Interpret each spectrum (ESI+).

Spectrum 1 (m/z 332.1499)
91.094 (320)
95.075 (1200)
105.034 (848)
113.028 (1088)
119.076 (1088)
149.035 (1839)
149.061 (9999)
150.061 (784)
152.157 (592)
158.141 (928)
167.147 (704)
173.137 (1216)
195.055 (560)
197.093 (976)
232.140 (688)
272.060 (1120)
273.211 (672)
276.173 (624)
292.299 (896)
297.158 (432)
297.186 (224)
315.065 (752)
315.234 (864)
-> Tentative composition C18H22NO5+. This scan alone may not settle the call. Elutes at 2.1 min.
Peak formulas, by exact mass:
105.034 = C7H5O+
149.061 = C9H9O2+

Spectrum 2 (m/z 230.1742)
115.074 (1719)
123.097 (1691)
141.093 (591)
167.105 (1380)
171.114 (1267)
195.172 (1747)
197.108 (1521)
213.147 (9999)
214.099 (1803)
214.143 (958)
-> Tentative composition C12H24NO3+. Elutes at 2.1 min.
Peak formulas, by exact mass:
115.074 = C6H11O2+
213.147 = C12H21O3+ (NH3 lost)
214.143 = C11H20NO3+ (CH4 lost)

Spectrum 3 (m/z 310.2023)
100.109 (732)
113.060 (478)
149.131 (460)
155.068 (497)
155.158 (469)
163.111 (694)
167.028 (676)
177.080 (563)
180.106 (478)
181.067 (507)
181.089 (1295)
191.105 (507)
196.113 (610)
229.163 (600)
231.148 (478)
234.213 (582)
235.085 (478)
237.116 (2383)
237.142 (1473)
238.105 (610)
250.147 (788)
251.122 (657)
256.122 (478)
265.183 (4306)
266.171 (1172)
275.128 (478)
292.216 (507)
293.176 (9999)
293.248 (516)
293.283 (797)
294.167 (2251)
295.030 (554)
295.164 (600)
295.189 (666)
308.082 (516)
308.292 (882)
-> Tentative composition C17H28NO4+. Some main peaks are unassigned, so the spectrum may be mixed. Elutes at 2.0 min.

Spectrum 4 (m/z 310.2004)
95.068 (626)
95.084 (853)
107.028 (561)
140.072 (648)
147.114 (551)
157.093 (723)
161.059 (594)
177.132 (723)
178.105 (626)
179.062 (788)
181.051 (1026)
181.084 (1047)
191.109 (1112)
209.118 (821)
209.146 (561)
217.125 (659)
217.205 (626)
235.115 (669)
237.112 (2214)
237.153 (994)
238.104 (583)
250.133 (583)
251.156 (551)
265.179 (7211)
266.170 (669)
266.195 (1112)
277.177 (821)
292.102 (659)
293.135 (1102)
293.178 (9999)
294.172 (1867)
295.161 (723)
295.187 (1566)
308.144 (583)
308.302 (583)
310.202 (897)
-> Tentative composition C17H28NO4+. Elutes at 2.1 min.

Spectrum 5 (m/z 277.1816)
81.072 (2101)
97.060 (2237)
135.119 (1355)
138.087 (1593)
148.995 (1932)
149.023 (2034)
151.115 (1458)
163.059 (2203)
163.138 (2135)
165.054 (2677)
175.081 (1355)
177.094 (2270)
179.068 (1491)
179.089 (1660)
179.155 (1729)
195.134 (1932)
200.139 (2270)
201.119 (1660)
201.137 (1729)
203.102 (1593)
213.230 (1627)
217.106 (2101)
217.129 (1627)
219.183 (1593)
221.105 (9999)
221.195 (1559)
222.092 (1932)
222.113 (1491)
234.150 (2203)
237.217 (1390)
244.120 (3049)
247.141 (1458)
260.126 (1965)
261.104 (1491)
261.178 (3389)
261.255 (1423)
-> Tentative composition C17H25O3+. Another ion of the same compound would help confirm this. Some main peaks are unassigned, so the spectrum may be mixed. Elutes at 2.0 min.

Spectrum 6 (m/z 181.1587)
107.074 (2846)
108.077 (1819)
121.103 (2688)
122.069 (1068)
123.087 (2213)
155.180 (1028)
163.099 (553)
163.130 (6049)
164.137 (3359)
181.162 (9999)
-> Low-mass fragments fit 121.103 C9H13+. Elutes at 2.1 min.

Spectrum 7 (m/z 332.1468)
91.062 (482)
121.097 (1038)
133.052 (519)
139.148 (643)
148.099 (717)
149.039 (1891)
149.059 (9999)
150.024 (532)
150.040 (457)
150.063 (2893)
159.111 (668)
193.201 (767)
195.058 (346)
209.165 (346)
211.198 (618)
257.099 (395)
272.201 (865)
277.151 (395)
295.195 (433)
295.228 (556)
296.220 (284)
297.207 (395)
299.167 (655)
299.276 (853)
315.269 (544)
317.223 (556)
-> Likely formula C18H18O5 ([M+NH4]+, ion C18H22NO5+). This scan alone may not settle the call. Elutes at 2.1 min.
Peak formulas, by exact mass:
149.059 = C9H9O2+
Possible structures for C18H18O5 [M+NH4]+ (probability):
Diethylene glycol dibenzoate, O=C(OCCOCCOC(=O)c1ccccc1)c1ccccc1 0.32
none of these 0.68

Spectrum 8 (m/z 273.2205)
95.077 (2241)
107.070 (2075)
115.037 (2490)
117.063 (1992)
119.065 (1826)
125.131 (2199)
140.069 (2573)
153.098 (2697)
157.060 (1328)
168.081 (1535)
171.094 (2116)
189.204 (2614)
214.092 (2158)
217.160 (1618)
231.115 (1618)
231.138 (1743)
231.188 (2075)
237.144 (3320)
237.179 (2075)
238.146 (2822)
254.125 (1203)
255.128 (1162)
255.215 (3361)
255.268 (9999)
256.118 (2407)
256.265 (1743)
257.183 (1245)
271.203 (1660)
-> Neutral losses: C4H8 to 217.160. Low-mass fragments fit 125.131 C9H17+. Elutes at 2.1 min.

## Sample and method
Source: Homo sapiens
Instrument: maXis
Run details: extract: 80% methanol; material: skin swab; method: reverse phase C18, positive ESI, maXis II; treatment: decomposition of donor body outdoors; clinical group: deceased
Title: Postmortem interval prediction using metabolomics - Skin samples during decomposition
